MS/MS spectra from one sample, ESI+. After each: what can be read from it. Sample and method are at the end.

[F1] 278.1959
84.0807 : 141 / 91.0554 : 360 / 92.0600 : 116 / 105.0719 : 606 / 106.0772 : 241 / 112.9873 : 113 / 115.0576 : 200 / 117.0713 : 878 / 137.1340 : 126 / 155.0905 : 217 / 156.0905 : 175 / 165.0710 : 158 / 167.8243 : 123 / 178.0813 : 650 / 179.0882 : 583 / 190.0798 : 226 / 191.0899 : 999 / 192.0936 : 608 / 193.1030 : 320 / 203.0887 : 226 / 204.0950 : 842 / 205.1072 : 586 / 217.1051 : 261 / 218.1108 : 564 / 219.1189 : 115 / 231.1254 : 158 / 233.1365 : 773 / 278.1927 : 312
By mass alone: 84.0807 C5H10N+. No formula scored well. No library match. It comes off at 12.8 min.

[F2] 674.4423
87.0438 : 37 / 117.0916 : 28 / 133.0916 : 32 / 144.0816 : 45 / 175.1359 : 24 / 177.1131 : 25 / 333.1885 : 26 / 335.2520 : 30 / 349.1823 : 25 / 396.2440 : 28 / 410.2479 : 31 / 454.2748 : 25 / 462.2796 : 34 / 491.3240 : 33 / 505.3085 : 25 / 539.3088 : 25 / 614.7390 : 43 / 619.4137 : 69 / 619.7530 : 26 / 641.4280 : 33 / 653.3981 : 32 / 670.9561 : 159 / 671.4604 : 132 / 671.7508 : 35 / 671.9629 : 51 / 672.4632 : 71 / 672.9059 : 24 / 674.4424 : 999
By mass alone: 117.0916 C6H13O2+, 87.0438 C4H7O2+. No formula scored well. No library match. It comes off at 8.8 min.

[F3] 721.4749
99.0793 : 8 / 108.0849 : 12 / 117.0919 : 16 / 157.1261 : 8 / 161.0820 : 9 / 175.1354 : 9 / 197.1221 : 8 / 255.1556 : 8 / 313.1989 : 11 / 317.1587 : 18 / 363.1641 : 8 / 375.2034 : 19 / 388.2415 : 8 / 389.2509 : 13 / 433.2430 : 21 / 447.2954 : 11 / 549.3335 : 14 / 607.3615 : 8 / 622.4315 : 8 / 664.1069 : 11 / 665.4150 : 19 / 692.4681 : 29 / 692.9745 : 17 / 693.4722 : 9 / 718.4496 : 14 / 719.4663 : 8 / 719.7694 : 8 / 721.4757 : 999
By mass alone: 161.0820 C8H9N4+. No formula scored well. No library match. It comes off at 8.5 min.

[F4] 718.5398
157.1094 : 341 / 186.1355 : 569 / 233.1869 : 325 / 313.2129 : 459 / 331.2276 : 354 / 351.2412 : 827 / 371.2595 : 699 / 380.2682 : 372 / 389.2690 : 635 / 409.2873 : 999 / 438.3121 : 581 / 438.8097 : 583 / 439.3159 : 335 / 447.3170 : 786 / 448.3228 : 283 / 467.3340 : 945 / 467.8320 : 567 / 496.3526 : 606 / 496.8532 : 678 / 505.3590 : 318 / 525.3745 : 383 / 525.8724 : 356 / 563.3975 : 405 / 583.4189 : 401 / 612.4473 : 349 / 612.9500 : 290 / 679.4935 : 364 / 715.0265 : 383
Ion formula probably C39H77NO8P+. This scan alone may not settle the call. It comes off at 11.5 min.

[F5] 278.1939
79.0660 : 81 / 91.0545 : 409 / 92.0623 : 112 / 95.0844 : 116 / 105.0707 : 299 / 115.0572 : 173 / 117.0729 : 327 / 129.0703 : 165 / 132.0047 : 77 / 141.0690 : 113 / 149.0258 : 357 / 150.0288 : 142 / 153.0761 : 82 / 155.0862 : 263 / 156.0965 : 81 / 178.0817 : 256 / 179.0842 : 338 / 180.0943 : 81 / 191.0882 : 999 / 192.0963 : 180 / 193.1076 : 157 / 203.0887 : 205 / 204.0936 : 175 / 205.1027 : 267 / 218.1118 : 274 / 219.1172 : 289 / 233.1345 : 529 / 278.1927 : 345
Formula candidates: C17H28NS+ (score 0.63, explains 55%). Top candidate: [M+H]+ of C17H27NS. If C17H28NS+: peaks explained: 233.1345 C15H21S+, 191.0882 C12H15S+, 141.0690 C11H9+, 129.0703 C10H9+, 117.0729 C6H13S+, 115.0572 C6H11S+, 105.0707 C8H9+, 91.0545 C7H7+. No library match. It comes off at 8.4 min.

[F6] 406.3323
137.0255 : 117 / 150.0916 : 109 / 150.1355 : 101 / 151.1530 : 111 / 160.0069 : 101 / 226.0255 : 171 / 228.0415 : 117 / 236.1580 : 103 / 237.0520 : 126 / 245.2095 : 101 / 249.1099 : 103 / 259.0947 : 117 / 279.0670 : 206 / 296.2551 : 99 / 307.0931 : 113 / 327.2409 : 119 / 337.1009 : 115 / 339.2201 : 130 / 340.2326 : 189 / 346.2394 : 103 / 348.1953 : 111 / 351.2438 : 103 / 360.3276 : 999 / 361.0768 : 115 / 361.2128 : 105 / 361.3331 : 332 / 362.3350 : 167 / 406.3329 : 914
Composition C25H44NO3+; not identified further. It comes off at 8.5 min.

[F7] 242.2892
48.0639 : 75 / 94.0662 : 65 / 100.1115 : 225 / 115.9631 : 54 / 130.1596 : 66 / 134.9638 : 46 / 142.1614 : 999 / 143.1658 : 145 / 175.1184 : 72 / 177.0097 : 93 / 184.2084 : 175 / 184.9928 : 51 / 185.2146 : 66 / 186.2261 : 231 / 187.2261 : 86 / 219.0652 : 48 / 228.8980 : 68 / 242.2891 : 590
Mass differences fit C4H8 to 186.2261. No formula scored well. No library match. It comes off at 12.9 min.

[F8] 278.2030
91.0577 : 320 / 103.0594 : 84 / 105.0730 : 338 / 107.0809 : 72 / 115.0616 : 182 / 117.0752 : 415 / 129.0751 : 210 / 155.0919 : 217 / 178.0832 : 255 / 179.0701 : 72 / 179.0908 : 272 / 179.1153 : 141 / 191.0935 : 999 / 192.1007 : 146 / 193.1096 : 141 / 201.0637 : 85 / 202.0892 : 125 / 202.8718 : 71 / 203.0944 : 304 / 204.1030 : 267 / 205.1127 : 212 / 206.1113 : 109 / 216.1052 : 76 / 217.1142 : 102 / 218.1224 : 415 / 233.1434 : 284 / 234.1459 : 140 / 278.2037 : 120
No formula scored well. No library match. It comes off at 11.7 min.

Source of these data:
Sample origin: Mus musculus
MS platform: maXis
Sample: treatment: drinking water only (control); method: C18 reverse phase, positive ESI LC-MS/MS; treatment stage: Treatment; time: day of treatment: d6; material: feces
Keywords: Metabolomics
